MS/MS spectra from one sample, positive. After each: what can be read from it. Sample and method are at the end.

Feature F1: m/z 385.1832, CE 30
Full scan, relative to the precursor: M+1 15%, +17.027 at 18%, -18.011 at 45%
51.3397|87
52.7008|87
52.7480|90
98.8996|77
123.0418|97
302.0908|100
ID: Composition C17H30NaO8+; not identified further. Another ion of the same compound would help confirm this. Much of the strong signal is not assigned to this ion. Retention 0.1 min.

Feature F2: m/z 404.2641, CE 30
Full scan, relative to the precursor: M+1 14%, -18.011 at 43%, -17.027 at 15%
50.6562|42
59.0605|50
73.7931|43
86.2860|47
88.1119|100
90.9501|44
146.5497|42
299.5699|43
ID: Tentative composition C20H38NO7+. A better scan would help confirm this. Much of the strong signal is not assigned to this ion. Retention 0.0 min.

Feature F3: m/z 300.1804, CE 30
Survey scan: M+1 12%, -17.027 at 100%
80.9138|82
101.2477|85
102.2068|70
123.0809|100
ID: Tentative composition C15H26NO5+. A better scan would help confirm this. Much of the strong signal is not assigned to this ion. Retention 0.0 min.

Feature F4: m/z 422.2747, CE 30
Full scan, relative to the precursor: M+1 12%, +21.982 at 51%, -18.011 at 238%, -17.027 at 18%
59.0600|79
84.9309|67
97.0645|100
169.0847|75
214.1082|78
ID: Composition C20H40NO8+; not identified further. A better scan would help confirm this. Retention 0.1 min.

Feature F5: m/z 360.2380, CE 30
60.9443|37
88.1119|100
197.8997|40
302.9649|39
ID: Tentative composition C18H34NO6+. A better scan would help confirm this. Much of the strong signal is not assigned to this ion. The spectrum may be mixed. Retention 0.0 min.

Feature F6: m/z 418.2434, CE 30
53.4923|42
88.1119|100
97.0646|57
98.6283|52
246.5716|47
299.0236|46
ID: Tentative composition C20H36NO8+. Another ion of the same compound would help confirm this. Much of the strong signal is not assigned to this ion. The spectrum may be mixed. Retention 0.0 min.

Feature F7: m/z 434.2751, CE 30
88.1120|100 [C5H14N+]
97.0647|57 [C6H9O+]
115.1382|39
120.0628|43
131.0203|45
235.1167|41 [C10H19O6+]
ID: Tentative composition C21H40NO8+. A better scan would help confirm this. (p = 0.80) The spectrum may be mixed. Retention 0.0 min.

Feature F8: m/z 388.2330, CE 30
59.0604|21
88.1118|100 [C5H14N+]
95.0853|17 [C7H11+]
102.1276|21 [C6H16N+]
125.0251|16
288.8648|20
ID: Tentative composition C19H34NO7+. Another ion of the same compound would help confirm this. (p = 0.74) The spectrum may be mixed. Retention 0.0 min.

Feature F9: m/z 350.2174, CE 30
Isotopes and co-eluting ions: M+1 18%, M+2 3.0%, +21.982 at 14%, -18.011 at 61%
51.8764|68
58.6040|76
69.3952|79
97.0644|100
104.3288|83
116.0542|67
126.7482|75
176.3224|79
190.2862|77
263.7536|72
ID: Composition C16H32NO7+; not identified further. A better scan would help confirm this. Much of the strong signal is not assigned to this ion. Retention 0.0 min.

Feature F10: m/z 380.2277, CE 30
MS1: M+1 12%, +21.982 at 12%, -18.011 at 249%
75.9876|80
97.0649|100 [C6H9O+]
99.0441|85 [C5H7O2+]
123.0796|89 [C8H11O+]
256.9125|85
ID: Tentative composition C17H34NO8+. Another ion of the same compound would help confirm this. (p = 0.88). Retention 0.0 min.

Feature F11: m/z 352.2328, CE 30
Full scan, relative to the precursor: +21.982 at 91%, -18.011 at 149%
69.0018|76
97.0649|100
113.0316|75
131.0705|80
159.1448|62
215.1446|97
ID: Tentative composition C16H34NO7+. Another ion of the same compound would help confirm this. Retention 0.1 min.

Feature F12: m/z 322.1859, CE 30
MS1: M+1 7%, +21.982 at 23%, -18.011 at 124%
83.0484|100 [C5H7O+]
91.9950|82
97.0650|91 [C6H9O+]
99.0439|87 [C5H7O2+]
129.8813|76
212.2693|94
ID: Likely formula C14H24O7 ([M+NH4]+, ion C14H28NO7+). A better scan would help confirm this. (p = 0.90). Retention 0.1 min.

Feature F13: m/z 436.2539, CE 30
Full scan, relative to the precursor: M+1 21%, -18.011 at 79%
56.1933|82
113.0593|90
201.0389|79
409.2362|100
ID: Tentative composition C20H38NO9+. A better scan would help confirm this. Much of the strong signal is not assigned to this ion. Retention 0.0 min.

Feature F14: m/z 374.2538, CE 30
67.7882|50
88.1120|100 [C5H14N+]
123.0806|67 [C8H11O+]
ID: Tentative composition C19H36NO6+. (p = 0.66) The spectrum may be mixed. Retention 0.0 min.

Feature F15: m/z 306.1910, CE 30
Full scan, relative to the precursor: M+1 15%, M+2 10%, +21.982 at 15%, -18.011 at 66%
57.9130|59
97.0652|67 [C6H9O+]
113.0599|100 [C6H9O2+]
302.2343|54
ID: Tentative composition C14H28NO6+. (p = 0.79). Retention 0.0 min.

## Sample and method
Organism: Caenorhabditis elegans
MS platform: Thermo Orbitrap ID-X Tribrid
Medium: NGM plates with OP50, 51 mM NaCl
Time: day 1 adult
Method: positive mode lipidomics, C18
Genotype: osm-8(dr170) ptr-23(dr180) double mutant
Material: whole worms (day 1 adults)
Sample metadata: sample source: C.Elegans tissue
Dataset: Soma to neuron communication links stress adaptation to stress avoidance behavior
